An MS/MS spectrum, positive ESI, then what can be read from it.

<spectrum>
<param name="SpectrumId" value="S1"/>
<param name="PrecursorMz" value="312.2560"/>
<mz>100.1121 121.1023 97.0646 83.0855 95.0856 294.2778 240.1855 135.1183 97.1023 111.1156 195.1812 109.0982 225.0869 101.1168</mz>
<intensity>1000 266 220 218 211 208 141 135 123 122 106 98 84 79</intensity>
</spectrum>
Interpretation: C18H34NO3+; most likely C18H33NO3 as [M+H]+. No structure assigned. Confidence 0.81. RT = 8.6 min.
Peak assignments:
  135.1183 C10H15+
  121.1023 C9H13+
  111.1156 C8H15+
  100.1121 C6H14N+
  97.1023 C7H13+
  97.0646 C6H9O+
  95.0856 C7H11+
  83.0855 C6H11+

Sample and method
Source given for the study: cover crops
Preparation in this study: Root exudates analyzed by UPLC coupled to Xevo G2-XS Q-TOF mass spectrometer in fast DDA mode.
Sample: material: root exudate
Data set: CoverCrop RootExudates LCMS/MS DDA
Tags: cover crops
Accession: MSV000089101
